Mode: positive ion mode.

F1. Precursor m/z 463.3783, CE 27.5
55.0552 127 (C4H7+), 67.0551 176 (C5H7+), 69.0707 147 (C5H9+), 79.0549 148 (C6H7+), 81.0706 321 (C6H9+), 93.0705 238 (C7H9+), 95.0861 296 (C7H11+), 105.0704 219 (C8H9+), 107.0860 296 (C8H11+), 109.1015 208 (C8H13+), 119.0859 297 (C9H11+), 121.1015 272 (C9H13+), 133.1013 256 (C10H13+), 135.1169 187 (C10H15+), 147.1168 152 (C11H15+), 203.1797 152 (C15H23+), 445.3718 1000, 463.3768 240 (C29H51O4+ (precursor))
Interpretation: Likely formula C29H50O4 ([M+H]+, ion C29H51O4+). Confidence 0.80.

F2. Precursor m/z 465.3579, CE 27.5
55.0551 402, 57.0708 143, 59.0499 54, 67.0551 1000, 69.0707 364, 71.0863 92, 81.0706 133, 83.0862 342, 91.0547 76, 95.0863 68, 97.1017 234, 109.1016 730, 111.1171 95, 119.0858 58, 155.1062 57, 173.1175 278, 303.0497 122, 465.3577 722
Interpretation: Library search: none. No formula scored well. By mass alone: 173.1175 C9H17O3+, 119.0858 C9H11+, 111.1171 C8H15+, 109.1016 C8H13+, 97.1017 C7H13+, 95.0863 C7H11+, 91.0547 C7H7+, 83.0862 C6H11+, 81.0706 C6H9+.

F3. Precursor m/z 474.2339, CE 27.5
79.0550 54 (C6H7+), 91.0547 60 (C7H7+), 93.0705 40 (C7H9+), 95.0497 55 (C6H7O+), 95.0862 59 (C7H11+), 105.0704 74 (C8H9+), 107.0860 159 (C8H11+), 109.0652 38, 117.0702 57 (C9H9+), 119.0859 39, 131.0857 55 (C10H11+), 133.1012 38, 135.0806 1000 (C9H11O+), 173.1329 51 (C13H17+), 191.1432 756 (C13H19O+)
Interpretation: Tentative composition C22H36NO10+. This spectrum alone may not be enough to confirm it. Confidence 0.54.

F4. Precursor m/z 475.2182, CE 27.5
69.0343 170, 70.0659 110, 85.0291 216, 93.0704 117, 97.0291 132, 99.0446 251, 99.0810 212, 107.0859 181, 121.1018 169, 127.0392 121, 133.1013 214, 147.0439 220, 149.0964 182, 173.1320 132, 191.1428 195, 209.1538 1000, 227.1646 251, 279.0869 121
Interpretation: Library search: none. No formula scored well. By mass alone: 149.0964 C10H13O+, 133.1013 C10H13+, 127.0392 C6H7O3+, 121.1018 C9H13+, 107.0859 C8H11+, 99.0810 C6H11O+, 99.0446 C5H7O2+, 97.0291 C5H5O2+, 93.0704 C7H9+, 85.0291 C4H5O2+.

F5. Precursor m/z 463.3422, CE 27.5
67.0551 360 (C5H7+), 79.0550 310 (C6H7+), 81.0706 492 (C6H9+), 93.0705 441 (C7H9+), 95.0862 352 (C7H11+), 107.0860 407 (C8H11+), 109.1017 388 (C8H13+), 119.0860 327 (C9H11+), 121.1015 541 (C9H13+), 133.1015 353 (C10H13+), 139.1120 684 (C9H15O+), 187.1485 363 (C14H19+), 205.1591 326 (C14H21O+), 223.1694 375 (C14H23O2+), 267.0906 777, 285.1011 1000, 324.1153 364, 445.3319 389 (C28H45O4+ (loss of H2O))
Interpretation: Tentative composition C28H47O5+. Confidence 0.83.
Ranked candidates for C28H46O5 [M+H]+: 0.21 Hippuristanol, CC1CC2(OC3CC4C5CCC6CC(O)CCC6(C)C5C(O)CC4(C)C3C2(C)O)OC1(C)C | 0.79 other

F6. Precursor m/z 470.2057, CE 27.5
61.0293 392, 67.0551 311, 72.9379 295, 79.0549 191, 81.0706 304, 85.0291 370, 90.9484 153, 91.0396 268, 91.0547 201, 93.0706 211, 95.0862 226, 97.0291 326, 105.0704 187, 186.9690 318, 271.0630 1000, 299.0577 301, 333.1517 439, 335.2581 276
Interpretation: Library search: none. No formula scored well. By mass alone: 105.0704 C8H9+, 97.0291 C5H5O2+, 95.0862 C7H11+, 91.0547 C7H7+, 91.0396 C3H7O3+, 85.0291 C4H5O2+, 79.0549 C6H7+. Commonly read as 91.0547 (benzyl or tropylium), though other structures fit.

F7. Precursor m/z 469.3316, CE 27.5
81.0706 630 (C6H9+), 83.0499 735 (C5H7O+), 93.0705 529 (C7H9+), 95.0861 698 (C7H11+), 105.0704 881 (C8H9+), 107.0860 694 (C8H11+), 119.0859 1000 (C9H11+), 121.1015 424 (C9H13+), 131.0858 457 (C10H11+), 133.1014 682 (C10H13+), 145.1013 549 (C11H13+), 147.1170 560 (C11H15+), 159.1170 543 (C12H15+), 161.1326 508 (C12H17+), 173.1329 400 (C13H17+), 187.1483 379 (C14H19+), 201.1640 649 (C15H21+), 469.3338 577 (C30H45O4+ (precursor))
Interpretation: Likely formula C30H44O4 ([M+H]+, ion C30H45O4+). Confidence 0.79.
Ranked candidates for C30H44O4 [M+H]+: 0.08 CC1(C(=O)O)CCC2(C)CCC3(C)C(=C2C1)CC(=O)C1C2(C)CCC(=O)C(C)(C)C2CCC13C | 0.03 CC1(C)CCC23CCC4(C)C(CCC5C6(C)CC(=O)C(=O)C(C)(C)C6CCC54C)C2C1OC3=O | 0.89 other

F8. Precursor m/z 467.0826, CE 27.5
79.0186 59 (C5H3O+), 143.0341 58 (C6H7O4+), 153.0185 1000 (C7H5O4+)
Interpretation: [M+H-H2O]+ of C20H20O14; a weak lead is O=C(OCC1OC(OC(=O)c2cc(O)c(O)c(O)c2)C(O)C(O)C1O)c1cc(O)c(O)c(O)c1 or something close to it. Likely class: Benzene and substituted derivatives. Confidence 0.57.
Ranked candidates for C20H20O14 [M+H-H2O]+: 0.10 Hamamelitannin, O=C(OCC1OC(O)C(O)(COC(=O)c2cc(O)c(O)c(O)c2)C1O)c1cc(O)c(O)c(O)c1 | 0.09 O=C(OCC1OC(O)C(OC(=O)c2cc(O)c(O)c(O)c2)C(O)C1O)c1cc(O)c(O)c(O)c1 | 0.08 O=C(OCC1OC(OC(=O)c2cc(O)c(O)c(O)c2)C(O)C(O)C1O)c1cc(O)c(O)c(O)c1 | 0.06 O=CC(O)C(O)C(OC(=O)c1cc(O)c(O)c(O)c1)C(O)COC(=O)c1cc(O)c(O)c(O)c1 | 0.04 O=C(OCC1OC(O)C(O)C(OC(=O)c2cc(O)c(O)c(O)c2)C1O)c1cc(O)c(O)c(O)c1 | 0.63 other

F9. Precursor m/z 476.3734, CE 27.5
93.0704 278 (C7H9+), 95.0862 315 (C7H11+), 99.0811 298 (C6H11O+), 105.0703 648 (C8H9+), 107.0861 411 (C8H11+), 109.1018 253 (C8H13+), 119.0859 461 (C9H11+), 121.1015 385 (C9H13+), 131.0859 371 (C10H11+), 133.1013 415 (C10H13+), 145.1015 355 (C11H13+), 147.1171 287 (C11H15+), 159.1173 248 (C12H15+), 205.1591 328 (C14H21O+), 223.1695 282 (C14H23O2+), 441.3369 1000 (C29H45O3+ (loss of H2O + NH3)), 458.3355 480, 459.3473 470 (C29H47O4+ (loss of NH3))
Interpretation: Tentative composition C29H50NO4+. Confidence 0.83.

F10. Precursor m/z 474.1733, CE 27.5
132.0446 233 (C8H6NO+), 134.0603 53 (C8H8NO+), 151.0616 106 (C6H7N4O+), 194.0674 51 (C7H8N5O2+ (piece *C1CNc2[nH]c(N)nc(=O)c2N1C=O)), 242.0925 51 (C13H12N3O2+), 257.1031 46, 259.1194 112 (C13H15N4O2+), 284.1144 70 (C14H14N5O2+), 302.1250 156, 345.1308 1000 (C15H17N6O4+), 474.1737 95 (C20H24N7O7+ (precursor))
Interpretation: Likely Folinic acid, Nc1nc(=O)c2c([nH]1)NCC(CNc1ccc(C(=O)NC(CCC(=O)O)C(=O)O)cc1)N2C=O (C20H23N7O7, [M+H]+). Confidence 0.71.
Ranked candidates for C20H23N7O7 [M+H]+: 0.71 Folinic acid, Nc1nc(=O)c2c([nH]1)NCC(CNc1ccc(C(=O)NC(CCC(=O)O)C(=O)O)cc1)N2C=O | 0.29 other

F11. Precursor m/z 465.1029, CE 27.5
123.0443 640 (C7H7O2+), 127.0393 122 (C6H7O3+), 135.0443 81 (C8H7O2+), 139.0391 66 (C7H7O3+), 153.0185 55 (C7H5O4+), 163.0391 123 (C9H7O3+), 179.0341 72 (C9H7O4+), 191.0341 54 (C10H7O4+), 219.0292 110 (C11H7O5+), 223.0238 73 (C10H7O6+), 229.0497 83 (C13H9O4+), 257.0445 101 (C14H9O5+), 271.0603 350 (C15H11O5+), 272.0680 129 (C15H12O5+•), 279.0502 110 (C13H11O7+), 303.0140 159, 303.0493 1000, 325.0558 78 (C14H13O9+)
Interpretation: Ion formula C21H21O12+; adduct and structure open. Confidence 0.99.

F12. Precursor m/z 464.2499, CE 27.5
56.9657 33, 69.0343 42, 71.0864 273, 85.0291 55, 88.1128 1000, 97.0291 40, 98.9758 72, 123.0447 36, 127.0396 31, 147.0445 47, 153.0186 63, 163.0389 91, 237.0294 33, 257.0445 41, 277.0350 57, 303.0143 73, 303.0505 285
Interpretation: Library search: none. Candidate ion formulas, none certain: C21H38NO10+ (48% of fragment height). By mass alone: 88.1128 C5H14N+, 85.0291 C4H5O2+.

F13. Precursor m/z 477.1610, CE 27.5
85.0291 37, 89.0393 54 (C7H5+), 117.0340 58 (C8H5O+), 133.0645 33, 135.0442 135 (C8H7O2+), 145.0293 88 (C9H5O2+), 153.0186 57 (C7H5O4+), 161.0602 49 (C10H9O2+), 162.0630 38, 163.0391 1000 (C9H7O3+), 193.0867 36, 194.0896 39
Interpretation: [M+H]+ of C20H28O13; a weak lead is O=C(C=Cc1ccc(O)c(O)c1)OCC1OC(OCC(O)C(O)C(O)CO)C(O)C(O)C1O or something close to it. Confidence 0.63.
Ranked candidates for C20H28O13 [M+H]+: 0.63 O=C(C=Cc1ccc(O)c(O)c1)OCC1OC(OCC(O)C(O)C(O)CO)C(O)C(O)C1O | 0.37 other

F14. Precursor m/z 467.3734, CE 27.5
55.0551 134 (C4H7+), 57.0708 342 (C4H9+), 67.0551 1000 (C5H7+), 69.0707 79 (C5H9+), 71.0864 242 (C5H11+), 81.0706 287 (C6H9+), 83.0862 151 (C6H11+), 85.1018 131 (C6H13+), 91.0549 65 (C7H7+), 95.0861 252 (C7H11+), 97.1017 61 (C7H13+), 109.1016 743 (C8H13+), 119.0858 46 (C9H11+), 123.1171 51 (C9H15+), 155.1067 54 (C9H15O2+), 173.1175 229 (C9H17O3+), 239.2368 83 (C16H31O+), 467.3737 747 (C28H51O5+ (precursor))
Interpretation: Tentative composition C28H51O5+. Confidence 0.81.

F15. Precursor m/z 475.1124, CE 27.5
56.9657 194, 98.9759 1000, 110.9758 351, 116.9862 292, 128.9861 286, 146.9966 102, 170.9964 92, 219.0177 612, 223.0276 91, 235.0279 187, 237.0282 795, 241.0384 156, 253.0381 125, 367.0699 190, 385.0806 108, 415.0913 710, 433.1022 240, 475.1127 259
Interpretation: Reads as calcium adduct ion (CaC18H27O12+). Confidence 0.82.

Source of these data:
Species named by the depositors: Rosa multiflora
Instrument: Q Exactive
Dataset: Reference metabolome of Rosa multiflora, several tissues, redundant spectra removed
